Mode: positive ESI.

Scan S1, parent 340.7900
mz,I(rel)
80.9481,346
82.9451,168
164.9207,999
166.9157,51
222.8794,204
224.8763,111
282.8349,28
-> Reads as inorganic or metal-containing ion. Confidence 0.80. tR 19 s.

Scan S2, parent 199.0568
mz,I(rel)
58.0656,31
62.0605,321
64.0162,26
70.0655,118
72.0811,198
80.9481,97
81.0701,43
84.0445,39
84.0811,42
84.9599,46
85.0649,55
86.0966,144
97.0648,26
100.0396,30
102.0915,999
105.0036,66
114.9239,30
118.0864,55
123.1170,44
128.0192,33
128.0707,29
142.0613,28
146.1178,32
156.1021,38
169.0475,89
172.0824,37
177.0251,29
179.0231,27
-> Candidate ion formulas, none certain: C5H15N2O2S2+ (68% of fragment height). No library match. tR 23 s.

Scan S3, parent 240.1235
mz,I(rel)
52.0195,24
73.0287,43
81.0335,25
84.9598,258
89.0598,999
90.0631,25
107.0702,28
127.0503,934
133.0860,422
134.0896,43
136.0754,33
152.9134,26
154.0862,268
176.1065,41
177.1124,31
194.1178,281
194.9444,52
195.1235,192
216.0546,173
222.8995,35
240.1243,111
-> Ion formula probably C12H18NO4+. Confidence 0.62. tR 54 s.
Peak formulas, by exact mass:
- m/z 73.0287 C3H5O2+
- m/z 89.0598 C4H9O2+
- m/z 133.0860 C6H13O3+
- m/z 154.0862 C8H12NO2+ (C4H6O2 lost)
- m/z 176.1065 C11H14NO+ (CH2O2 + H2O lost)
- m/z 194.1178 C11H16NO2+ (CH2O2 lost)
- m/z 240.1243 C12H18NO4+ precursor

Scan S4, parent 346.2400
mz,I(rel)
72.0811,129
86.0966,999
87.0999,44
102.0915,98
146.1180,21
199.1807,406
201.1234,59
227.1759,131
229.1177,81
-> Small ions: 86.0966 C5H12N+, 72.0811 C4H10N+. No formula scored well. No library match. tR 79 s.

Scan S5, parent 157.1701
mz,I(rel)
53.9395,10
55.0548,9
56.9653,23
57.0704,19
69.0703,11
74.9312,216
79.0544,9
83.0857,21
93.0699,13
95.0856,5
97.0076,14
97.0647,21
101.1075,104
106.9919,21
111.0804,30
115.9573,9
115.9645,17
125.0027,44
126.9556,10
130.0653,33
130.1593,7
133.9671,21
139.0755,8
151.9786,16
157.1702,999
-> Mass differences fit C4H8 to 101.1075. Small ions: 101.1075 C5H13N2+, 83.0857 C6H11+, 69.0703 C5H9+, 57.0704 C4H9+. No formula scored well. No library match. tR 129 s.

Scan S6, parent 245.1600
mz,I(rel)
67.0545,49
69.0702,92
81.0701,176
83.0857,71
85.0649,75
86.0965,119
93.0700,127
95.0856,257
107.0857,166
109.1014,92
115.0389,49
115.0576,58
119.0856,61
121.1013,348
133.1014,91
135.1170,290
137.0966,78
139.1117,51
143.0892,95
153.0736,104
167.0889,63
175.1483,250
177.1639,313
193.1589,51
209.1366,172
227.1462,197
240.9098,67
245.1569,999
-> Small ions: 86.0965 C5H12N+. No formula scored well. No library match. tR 154 s.

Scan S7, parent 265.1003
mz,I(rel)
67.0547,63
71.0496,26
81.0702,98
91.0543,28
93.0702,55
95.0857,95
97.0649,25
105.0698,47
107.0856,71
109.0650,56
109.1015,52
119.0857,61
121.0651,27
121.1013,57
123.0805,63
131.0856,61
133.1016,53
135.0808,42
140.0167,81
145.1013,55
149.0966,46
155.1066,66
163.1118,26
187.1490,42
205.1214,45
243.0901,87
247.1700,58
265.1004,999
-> Small ions: 145.1013 C11H13+, 133.1016 C10H13+, 131.0856 C10H11+, 121.1013 C9H13+, 119.0857 C9H11+, 109.1015 C8H13+, 107.0856 C8H11+, 105.0698 C8H9+, 95.0857 C7H11+, 93.0702 C7H9+, 91.0543 C7H7+, 81.0702 C6H9+, 67.0547 C5H7+. No formula scored well. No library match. tR 173 s.

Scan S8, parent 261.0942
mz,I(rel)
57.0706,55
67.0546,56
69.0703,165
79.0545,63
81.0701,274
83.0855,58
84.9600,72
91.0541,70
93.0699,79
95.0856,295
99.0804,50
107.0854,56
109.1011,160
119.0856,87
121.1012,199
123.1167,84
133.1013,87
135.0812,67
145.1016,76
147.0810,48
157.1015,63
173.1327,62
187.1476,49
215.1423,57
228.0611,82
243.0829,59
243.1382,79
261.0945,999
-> Ion formula probably C15H17O2S+. Confidence 0.61. tR 177 s.
Peak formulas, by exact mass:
- m/z 57.0706 C4H9+
- m/z 67.0546 C5H7+
- m/z 69.0703 C5H9+
- m/z 79.0545 C6H7+
- m/z 81.0701 C6H9+
- m/z 83.0855 C6H11+
- m/z 91.0541 C7H7+
- m/z 93.0699 C7H9+
- m/z 95.0856 C7H11+
- m/z 99.0804 C6H11O+
- m/z 107.0854 C8H11+
- m/z 109.1011 C8H13+
- m/z 119.0856 C9H11+
- m/z 121.1012 C9H13+
- m/z 133.1013 C10H13+
- m/z 135.0812 C9H11O+
- m/z 145.1016 C11H13+
- m/z 147.0810 C10H11O+
- m/z 157.1015 C12H13+
- m/z 173.1327 C13H17+ (C2O2S lost)
- m/z 228.0611 C14H12OS+•
- m/z 243.0829 C15H15OS+ (H2O lost)
- m/z 261.0945 C15H17O2S+ precursor

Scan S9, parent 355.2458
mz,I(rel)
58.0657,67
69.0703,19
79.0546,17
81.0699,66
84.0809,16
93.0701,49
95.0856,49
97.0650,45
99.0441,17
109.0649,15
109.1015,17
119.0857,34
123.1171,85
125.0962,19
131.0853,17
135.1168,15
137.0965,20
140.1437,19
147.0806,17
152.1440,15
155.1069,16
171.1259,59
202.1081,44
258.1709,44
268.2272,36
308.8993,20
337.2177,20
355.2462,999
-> Small ions: 152.1440 C10H18N+, 140.1437 C9H18N+, 135.1168 C10H15+, 131.0853 C10H11+, 123.1171 C9H15+, 119.0857 C9H11+, 109.1015 C8H13+, 95.0856 C7H11+, 93.0701 C7H9+, 84.0809 C5H10N+, 81.0699 C6H9+, 79.0546 C6H7+, 69.0703 C5H9+, 58.0657 C3H8N+. No formula scored well. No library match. tR 183 s.

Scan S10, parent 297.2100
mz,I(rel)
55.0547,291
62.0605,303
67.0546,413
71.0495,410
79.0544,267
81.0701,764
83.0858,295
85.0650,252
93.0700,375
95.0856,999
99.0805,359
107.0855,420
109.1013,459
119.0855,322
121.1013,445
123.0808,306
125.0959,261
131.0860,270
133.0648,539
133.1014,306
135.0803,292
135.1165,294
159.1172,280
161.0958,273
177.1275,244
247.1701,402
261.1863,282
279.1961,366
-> Small ions: 135.1165 C10H15+, 133.1014 C10H13+, 121.1013 C9H13+, 119.0855 C9H11+, 109.1013 C8H13+, 107.0855 C8H11+, 95.0856 C7H11+, 93.0700 C7H9+, 83.0858 C6H11+, 81.0701 C6H9+, 79.0544 C6H7+, 67.0546 C5H7+, 62.0605 C2H8NO+, 55.0547 C4H7+. No formula scored well. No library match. tR 208 s.

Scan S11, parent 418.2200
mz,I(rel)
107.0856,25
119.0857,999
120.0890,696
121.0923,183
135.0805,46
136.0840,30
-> Ion formula probably C21H33NNaO6+. Another ion of the same compound would help confirm this. Confidence 0.82. tR 232 s.
Peak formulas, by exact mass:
- m/z 119.0857 C9H11+
- m/z 135.0805 C9H11O+

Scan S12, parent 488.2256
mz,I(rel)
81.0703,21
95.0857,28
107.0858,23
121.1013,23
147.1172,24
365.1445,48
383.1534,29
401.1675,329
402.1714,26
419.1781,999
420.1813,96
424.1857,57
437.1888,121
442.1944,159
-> Candidate ion formulas, none certain: C19H39NO11P+ (96% of fragment height). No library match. tR 251 s.

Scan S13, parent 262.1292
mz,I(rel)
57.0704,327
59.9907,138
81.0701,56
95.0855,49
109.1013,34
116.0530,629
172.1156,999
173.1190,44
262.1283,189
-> Ion C12H24NOS2+, likely [M+H]+ of C12H23NOS2; structure open. Confidence 0.84. tR 269 s.
Peak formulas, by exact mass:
- m/z 57.0704 C4H9+
- m/z 59.9907 CH2NS+
- m/z 81.0701 C6H9+
- m/z 95.0855 C7H11+
- m/z 116.0530 C5H10NS+
- m/z 172.1156 C9H18NS+ (C3H6OS lost)
- m/z 262.1283 C12H24NOS2+ precursor
Structure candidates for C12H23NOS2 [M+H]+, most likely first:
- CCCCN(CCCC)C(=S)SCC(C)=O (in silico) (0.15)
- CCCCN(CCCC)C(=S)SCC1CO1 (in silico) (0.03)
- other (0.82)

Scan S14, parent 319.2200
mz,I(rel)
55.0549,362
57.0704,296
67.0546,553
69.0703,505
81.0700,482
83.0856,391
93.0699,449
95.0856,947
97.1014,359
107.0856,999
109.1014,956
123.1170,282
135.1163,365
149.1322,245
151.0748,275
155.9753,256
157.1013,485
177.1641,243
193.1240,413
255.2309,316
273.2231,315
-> Small ions: 157.1013 C12H13+, 149.1322 C11H17+, 135.1163 C10H15+, 123.1170 C9H15+, 109.1014 C8H13+, 107.0856 C8H11+, 97.1014 C7H13+, 95.0856 C7H11+, 93.0699 C7H9+, 83.0856 C6H11+, 81.0700 C6H9+, 69.0703 C5H9+, 67.0546 C5H7+, 57.0704 C4H9+, 55.0549 C4H7+. No formula scored well. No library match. tR 290 s.

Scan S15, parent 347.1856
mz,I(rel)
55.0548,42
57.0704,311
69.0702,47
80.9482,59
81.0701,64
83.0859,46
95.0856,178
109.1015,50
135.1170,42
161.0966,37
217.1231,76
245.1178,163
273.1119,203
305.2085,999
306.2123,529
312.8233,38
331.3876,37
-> Ion formula probably C20H27O5+. Much of the strong signal is not assigned to this ion. tR 296 s.

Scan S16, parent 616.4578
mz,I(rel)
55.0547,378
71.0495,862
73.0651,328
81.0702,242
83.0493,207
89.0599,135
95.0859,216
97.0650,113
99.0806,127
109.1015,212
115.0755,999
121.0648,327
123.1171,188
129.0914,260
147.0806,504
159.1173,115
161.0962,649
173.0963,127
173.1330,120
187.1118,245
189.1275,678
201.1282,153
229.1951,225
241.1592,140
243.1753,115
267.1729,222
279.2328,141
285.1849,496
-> Ion C37H62NO6+, likely [M+NH4]+ of C37H58O6; structure open. Confidence 0.78. tR 306 s.
Peak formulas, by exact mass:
- m/z 55.0547 C4H7+
- m/z 71.0495 C4H7O+
- m/z 73.0651 C4H9O+
- m/z 81.0702 C6H9+
- m/z 83.0493 C5H7O+
- m/z 95.0859 C7H11+
- m/z 97.0650 C6H9O+
- m/z 99.0806 C6H11O+
- m/z 109.1015 C8H13+
- m/z 115.0755 C6H11O2+
- m/z 121.0648 C8H9O+
- m/z 123.1171 C9H15+
- m/z 129.0914 C7H13O2+
- m/z 147.0806 C10H11O+
- m/z 159.1173 C12H15+
- m/z 161.0962 C11H13O+
- m/z 173.0963 C12H13O+
- m/z 173.1330 C13H17+
- m/z 187.1118 C13H15O+
- m/z 189.1275 C13H17O+
- m/z 201.1282 C14H17O+
- m/z 229.1951 C17H25+
- m/z 241.1592 C17H21O+
- m/z 243.1753 C17H23O+
- m/z 267.1729 C19H23O+
- m/z 279.2328 C18H31O2+
- m/z 285.1849 C19H25O2+

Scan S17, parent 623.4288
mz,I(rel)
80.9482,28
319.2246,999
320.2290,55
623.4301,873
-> Ion formula probably C39H59O6+. A better scan would help confirm this. tR 316 s.

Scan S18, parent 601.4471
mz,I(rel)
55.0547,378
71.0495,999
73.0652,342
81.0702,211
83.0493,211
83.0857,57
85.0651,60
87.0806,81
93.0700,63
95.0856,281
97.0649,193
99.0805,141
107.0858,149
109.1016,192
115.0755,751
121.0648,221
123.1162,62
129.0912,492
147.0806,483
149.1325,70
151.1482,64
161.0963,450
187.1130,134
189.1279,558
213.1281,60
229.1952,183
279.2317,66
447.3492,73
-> Candidate ion formulas, none certain: C37H61O6+ (100% of fragment height). Top candidate: [M+H]+ of C37H60O6. If C37H61O6+: fragment formulas: 447.3492 C28H47O4+, 279.2317 C18H31O2+, 229.1952 C17H25+, 213.1281 C15H17O+, 189.1279 C13H17O+, 187.1130 C13H15O+, 161.0963 C11H13O+, 151.1482 C11H19+, 149.1325 C11H17+, 147.0806 C10H11O+, 129.0912 C7H13O2+, 123.1162 C9H15+, 121.0648 C8H9O+, 115.0755 C6H11O2+, 109.1016 C8H13+, 107.0858 C8H11+, 99.0805 C6H11O+, 97.0649 C6H9O+, 95.0856 C7H11+, 93.0700 C7H9+, 87.0806 C5H11O+, 85.0651 C5H9O+, 83.0857 C6H11+, 83.0493 C5H7O+, 81.0702 C6H9+, 73.0652 C4H9O+, 71.0495 C4H7O+, 55.0547 C4H7+. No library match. tR 316 s.

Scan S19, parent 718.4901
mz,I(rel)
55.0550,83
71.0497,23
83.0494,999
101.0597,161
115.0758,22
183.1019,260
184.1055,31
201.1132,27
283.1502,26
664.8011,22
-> Small ions: 55.0550 C4H7+. Candidate ion formulas, none certain: C41H68NO9+ (79% of fragment height). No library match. tR 318 s.

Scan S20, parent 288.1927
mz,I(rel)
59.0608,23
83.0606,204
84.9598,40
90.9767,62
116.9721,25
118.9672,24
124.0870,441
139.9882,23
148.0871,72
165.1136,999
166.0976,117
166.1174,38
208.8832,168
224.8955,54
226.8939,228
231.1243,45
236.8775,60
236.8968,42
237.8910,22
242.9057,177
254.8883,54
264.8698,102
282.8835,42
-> Ion formula probably C14H22N7+. Another ion of the same compound would help confirm this. Confidence 0.65. tR 496 s.
Peak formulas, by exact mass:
- m/z 83.0606 C4H7N2+
- m/z 124.0870 C6H10N3+
- m/z 148.0871 C8H10N3+
- m/z 165.1136 C8H13N4+

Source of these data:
Source given for the study: environmental samples
Acquired on: Q Exactive
Preparation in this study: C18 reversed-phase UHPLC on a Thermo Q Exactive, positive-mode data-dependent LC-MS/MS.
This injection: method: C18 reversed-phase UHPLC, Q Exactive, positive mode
Title: EMP 500 Metabolomics
